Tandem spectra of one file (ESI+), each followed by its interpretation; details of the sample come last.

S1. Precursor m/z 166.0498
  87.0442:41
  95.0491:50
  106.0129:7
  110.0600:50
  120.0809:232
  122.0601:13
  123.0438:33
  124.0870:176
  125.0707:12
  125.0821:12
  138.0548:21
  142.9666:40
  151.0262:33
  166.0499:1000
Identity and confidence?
Likely formula C8H7NO3 ([M+H]+, ion C8H8NO3+). tR 5.0 min.

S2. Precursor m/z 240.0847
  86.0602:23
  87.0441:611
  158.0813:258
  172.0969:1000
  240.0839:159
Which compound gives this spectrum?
Likely formula C9H15NO5 ([M+Na]+, ion C9H15NNaO5+). This ion alone may not settle the call. Estimated probability 0.88. tR 4.1 min.
Peak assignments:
  87.0441: C4H7O2+
  158.0813: C7H12NO3+
  172.0969: C8H14NO3+
  240.0839: C9H15NNaO5+ precursor

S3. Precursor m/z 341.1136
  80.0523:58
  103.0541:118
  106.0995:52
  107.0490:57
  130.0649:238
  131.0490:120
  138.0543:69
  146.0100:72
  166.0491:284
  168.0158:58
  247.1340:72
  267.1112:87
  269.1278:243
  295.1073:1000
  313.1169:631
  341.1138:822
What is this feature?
Best ion formula, uncertain: C18H17N2O5+. Estimated probability 0.56. tR 2.9 min.
Peak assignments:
  103.0541: C8H7+
  107.0490: C7H7O+
  130.0649: C9H8N+
  131.0490: C9H7O+
  138.0543: C7H8NO2+
  166.0491: C8H8NO3+
  269.1278: C16H17N2O2+
  295.1073: C17H15N2O3+
  341.1138: C18H17N2O5+ precursor

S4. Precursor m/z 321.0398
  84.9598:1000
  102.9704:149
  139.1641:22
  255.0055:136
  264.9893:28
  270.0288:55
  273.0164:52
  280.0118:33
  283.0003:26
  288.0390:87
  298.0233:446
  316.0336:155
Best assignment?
Likely calcium adduct ion: CaC12H13N2O6+. Estimated probability 0.56. tR 2.5 min.

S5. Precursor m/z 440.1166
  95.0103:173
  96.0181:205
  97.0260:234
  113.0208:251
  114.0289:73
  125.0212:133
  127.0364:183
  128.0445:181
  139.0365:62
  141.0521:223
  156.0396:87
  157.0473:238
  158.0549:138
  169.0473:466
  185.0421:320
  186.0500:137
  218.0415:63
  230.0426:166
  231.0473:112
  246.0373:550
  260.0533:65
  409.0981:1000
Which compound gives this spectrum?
Likely formula C17H23NO11 ([M+Na]+, ion C17H23NNaO11+). Estimated probability 0.78. tR 2.4 min.
Peak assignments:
  95.0103: C3H4NaO2+
  97.0260: C3H6NaO2+
  113.0208: C3H6NaO3+
  125.0212: C4H6NaO3+
  127.0364: C4H8NaO3+
  139.0365: C5H8NaO3+
  141.0521: C5H10NaO3+
  157.0473: C5H10NaO4+
  169.0473: C6H10NaO4+
  185.0421: C6H10NaO5+
  218.0415: C9H9NNaO4+
  230.0426: C10H9NNaO4+
  231.0473: C7H12NaO7+
  246.0373: C10H9NNaO5+
  260.0533: C11H11NNaO5+
  409.0981: C16H20NNaO10+•
Chance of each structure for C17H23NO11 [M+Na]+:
  HDM2BOA-glucoside, COc1ccc2c(c1OC)OC(OC1OC(CO)C(O)C(O)C1O)C(=O)N2OC, p=0.44
  not listed, p=0.56

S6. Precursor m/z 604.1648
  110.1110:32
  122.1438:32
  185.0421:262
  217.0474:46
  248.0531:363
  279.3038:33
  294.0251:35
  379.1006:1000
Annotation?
Likely formula C26H31NO14 ([M+Na]+, ion C26H31NNaO14+). Estimated probability 0.72. tR 2.0 min.
Peak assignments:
  185.0421: C6H10NaO5+
  217.0474: C10H10NaO4+
  248.0531: C10H11NNaO5+
  379.1006: C16H20NaO9+

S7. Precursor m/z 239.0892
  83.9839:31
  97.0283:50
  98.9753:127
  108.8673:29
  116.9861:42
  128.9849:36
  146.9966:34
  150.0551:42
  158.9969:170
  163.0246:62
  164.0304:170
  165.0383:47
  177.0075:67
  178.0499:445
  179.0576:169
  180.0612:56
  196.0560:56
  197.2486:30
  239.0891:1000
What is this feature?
Ion formula C10H16NaO5+; adduct and structure open. This ion alone may not settle the call. Much of the strong signal is not assigned to this ion. tR 2.4 min.

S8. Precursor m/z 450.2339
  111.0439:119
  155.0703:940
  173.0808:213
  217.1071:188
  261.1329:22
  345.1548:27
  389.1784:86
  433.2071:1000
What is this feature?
Likely 1,4,7,14,17,20-hexaoxacyclohexacosane-8,13,21,26-tetrone, O=C1CCCCC(=O)OCCOCCOC(=O)CCCCC(=O)OCCOCCO1 (C20H32O10, [M+NH4]+). Estimated probability 0.72. tR 3.7 min.
Peak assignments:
  111.0439: C6H7O2+
  155.0703: C8H11O3+
  173.0808: C8H13O4+
  217.1071: C10H17O5+
  433.2071: C20H33O10+
Chance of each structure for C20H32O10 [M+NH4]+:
  1,4,7,14,17,20-hexaoxacyclohexacosane-8,13,21,26-tetrone, O=C1CCCCC(=O)OCCOCCOC(=O)CCCCC(=O)OCCOCCO1, p=0.72
  not listed, p=0.28

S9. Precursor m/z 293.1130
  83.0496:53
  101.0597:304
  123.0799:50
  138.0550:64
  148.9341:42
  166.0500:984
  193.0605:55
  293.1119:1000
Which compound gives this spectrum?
Formula candidates: C14H17N2O5+ (92% of fragment height). The first would be C14H16N2O5 as [M+H]+. Under C14H17N2O5+: peaks explained: 193.0605 C9H9N2O3+, 166.0500 C8H8NO3+, 138.0550 C7H8NO2+, 123.0799 C8H11O+, 101.0597 C5H9O2+, 83.0496 C5H7O+. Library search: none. tR 3.8 min.

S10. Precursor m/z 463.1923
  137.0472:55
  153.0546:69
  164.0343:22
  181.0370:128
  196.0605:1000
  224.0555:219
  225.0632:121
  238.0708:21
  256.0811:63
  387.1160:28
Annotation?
Likely formula C19H27NO11 ([M+NH4]+, ion C19H31N2O11+). Estimated probability 0.75. tR 2.4 min.
Peak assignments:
  153.0546: C8H9O3+
  181.0370: C8H7NO4+•
  196.0605: C9H10NO4+
  224.0555: C10H10NO5+
  225.0632: C10H11NO5+•
  256.0811: C11H14NO6+

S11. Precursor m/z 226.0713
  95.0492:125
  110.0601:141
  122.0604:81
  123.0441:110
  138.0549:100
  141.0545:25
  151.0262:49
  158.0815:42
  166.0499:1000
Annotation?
[M+H]+ of C10H11NO5; best candidate, uncertain: HDMBOA, COc1ccc2c(c1)OC(O)C(=O)N2OC. Estimated probability 0.66. tR 2.7 min.
Peak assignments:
  95.0492: C6H7O+
  110.0601: C6H8NO+
  122.0604: C7H8NO+
  123.0441: C7H7O2+
  138.0549: C7H8NO2+
  166.0499: C8H8NO3+
Chance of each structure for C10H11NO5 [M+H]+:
  HDMBOA, COc1ccc2c(c1)OC(O)C(=O)N2OC, p=0.66
  4-hydroxy-2,7-dimethoxy-1,4-benzoxazin-3-one, COc1ccc2c(c1)OC(OC)C(=O)N2O, p=0.04
  COC(=O)C(=O)Nc1cc(OC)ccc1O (in silico), p=0.03
  not listed, p=0.27

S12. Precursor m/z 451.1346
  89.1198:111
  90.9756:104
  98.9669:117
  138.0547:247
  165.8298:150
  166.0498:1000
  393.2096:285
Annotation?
[2M+H]+ of C10H11NO5; best candidate, uncertain: HDMBOA, COc1ccc2c(c1)OC(O)C(=O)N2OC. This ion alone may not settle the call. Estimated probability 0.56. tR 2.2 min.
Peak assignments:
  138.0547: C7H8NO2+
  166.0498: C8H8NO3+

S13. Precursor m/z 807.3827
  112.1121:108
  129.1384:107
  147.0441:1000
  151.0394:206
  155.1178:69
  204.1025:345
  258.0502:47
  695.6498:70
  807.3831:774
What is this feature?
Best ion formula, uncertain: C42H55N4O12+. Estimated probability 0.53. tR 2.3 min.
Peak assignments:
  112.1121: C7H14N+
  129.1384: C7H17N2+
  147.0441: C9H7O2+
  151.0394: C8H7O3+
  155.1178: C8H15N2O+
  204.1025: C12H14NO2+
  258.0502: C12H8N3O4+
  807.3831: C42H55N4O12+ precursor

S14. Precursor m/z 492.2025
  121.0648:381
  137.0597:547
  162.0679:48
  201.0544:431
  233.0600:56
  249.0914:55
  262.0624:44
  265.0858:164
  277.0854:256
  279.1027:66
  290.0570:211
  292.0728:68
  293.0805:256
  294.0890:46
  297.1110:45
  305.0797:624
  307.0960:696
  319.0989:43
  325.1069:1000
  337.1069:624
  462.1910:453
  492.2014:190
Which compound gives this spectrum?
[M+H]+ of C28H29NO7; best candidate, uncertain: COc1cc(C2Oc3c(OC)cc(C=CC(=O)NCCc4ccc(O)cc4)cc3C2CO)ccc1O. Class: 2-arylbenzofuran flavonoids. Estimated probability 0.55. tR 3.6 min.
Peak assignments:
  121.0648: C8H9O+
  137.0597: C8H9O2+
  201.0544: C12H9O3+
  233.0600: C16H9O2+
  249.0914: C17H13O2+
  265.0858: C17H13O3+
  277.0854: C18H13O3+
  279.1027: C18H15O3+
  290.0570: C18H10O4+•
  293.0805: C18H13O4+
  307.0960: C19H15O4+
  325.1069: C19H17O5+
  337.1069: C20H17O5+
  462.1910: C27H28NO6+
  492.2014: C28H30NO7+ precursor
Chance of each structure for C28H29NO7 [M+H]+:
  COc1cc(C2Oc3c(OC)cc(C=CC(=O)NCCc4ccc(O)cc4)cc3C2CO)ccc1O, p=0.55
  not listed, p=0.45

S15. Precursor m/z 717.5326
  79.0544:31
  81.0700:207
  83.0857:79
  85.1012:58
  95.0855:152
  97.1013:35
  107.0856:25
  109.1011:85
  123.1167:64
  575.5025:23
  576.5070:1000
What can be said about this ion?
Fragments with one fitting formula: 123.1167 C9H15+, 109.1011 C8H13+, 95.0855 C7H11+, 85.1012 C6H13+, 83.0857 C6H11+, 81.0700 C6H9+. No formula scored well. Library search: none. tR 5.1 min.

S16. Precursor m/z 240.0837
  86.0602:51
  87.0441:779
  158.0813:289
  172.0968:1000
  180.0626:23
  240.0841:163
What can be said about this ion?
Likely formula C9H15NO5 ([M+Na]+, ion C9H15NNaO5+). Class: Carboxylic acids and derivatives. This ion alone may not settle the call. Estimated probability 0.83. tR 4.9 min.
Peak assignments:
  86.0602: C4H8NO+
  87.0441: C4H7O2+
  158.0813: C7H12NO3+
  172.0968: C8H14NO3+
  240.0841: C9H15NNaO5+ precursor

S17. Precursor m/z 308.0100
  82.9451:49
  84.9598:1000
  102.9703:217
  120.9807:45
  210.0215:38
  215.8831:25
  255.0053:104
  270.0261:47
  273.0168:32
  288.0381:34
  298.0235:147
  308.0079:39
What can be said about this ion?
Likely inorganic or metal-containing ion. Estimated probability 0.80. tR 2.1 min.

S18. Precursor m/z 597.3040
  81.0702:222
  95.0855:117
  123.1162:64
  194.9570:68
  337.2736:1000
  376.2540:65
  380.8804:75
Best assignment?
A weak lead: LPI 18:2, C27H49O12P, [M+H]+. Estimated probability 0.63. tR 4.9 min.
Peak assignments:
  81.0702: C6H9+
  95.0855: C7H11+
  123.1162: C9H15+
  337.2736: C21H37O3+

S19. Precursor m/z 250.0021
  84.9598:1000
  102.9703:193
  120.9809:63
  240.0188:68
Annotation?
Likely inorganic or metal-containing ion. Estimated probability 0.80. tR 2.6 min.

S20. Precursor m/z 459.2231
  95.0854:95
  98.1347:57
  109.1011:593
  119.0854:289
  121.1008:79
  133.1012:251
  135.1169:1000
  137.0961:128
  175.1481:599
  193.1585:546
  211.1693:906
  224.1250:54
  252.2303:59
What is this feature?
Tentatively CC1=CC(=O)CC(C)(C)C1CCC(C)OC1OC(COC(=O)CC(=O)O)C(O)C(O)C1O or a related isomer (C22H34O10, [M+H]+). Estimated probability 0.69. tR 3.0 min.
Peak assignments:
  95.0854: C7H11+
  109.1011: C8H13+
  119.0854: C9H11+
  121.1008: C9H13+
  133.1012: C10H13+
  135.1169: C10H15+
  137.0961: C9H13O+
  175.1481: C13H19+
  193.1585: C13H21O+
  211.1693: C13H23O2+
Chance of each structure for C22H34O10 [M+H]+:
  CC1=CC(=O)CC(C)(C)C1CCC(C)OC1OC(COC(=O)CC(=O)O)C(O)C(O)C1O, p=0.69
  not listed, p=0.31

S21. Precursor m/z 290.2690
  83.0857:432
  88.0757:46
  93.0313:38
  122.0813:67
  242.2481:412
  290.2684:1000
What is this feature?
Best ion formula, uncertain: C16H36NO3+. Estimated probability 0.82. tR 4.4 min.
Peak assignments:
  83.0857: C6H11+
  88.0757: C4H10NO+
  122.0813: C4H12NO3+
  242.2481: C15H32NO+
  290.2684: C16H36NO3+ precursor

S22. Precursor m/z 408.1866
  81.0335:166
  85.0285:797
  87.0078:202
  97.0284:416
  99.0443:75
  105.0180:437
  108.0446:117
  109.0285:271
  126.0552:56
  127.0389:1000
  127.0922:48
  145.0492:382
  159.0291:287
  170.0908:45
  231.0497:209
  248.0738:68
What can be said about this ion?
Likely formula C17H26O10 ([M+NH4]+, ion C17H30NO10+). Estimated probability 0.86. tR 3.2 min.
Peak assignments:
  81.0335: C5H5O+
  85.0285: C4H5O2+
  87.0078: C3H3O3+
  97.0284: C5H5O2+
  99.0443: C5H7O2+
  105.0180: C3H5O4+
  109.0285: C6H5O2+
  127.0389: C6H7O3+
  145.0492: C6H9O4+
  159.0291: C6H7O5+
  231.0497: C9H11O7+

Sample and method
Sample origin: Zea mays, Bacillus subtilis
Acquired on: Q-Exactive
Preparation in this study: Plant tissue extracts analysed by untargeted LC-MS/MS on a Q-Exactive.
Material: root
Time: time point T2
Dataset: Corn Time Laps II
Accession: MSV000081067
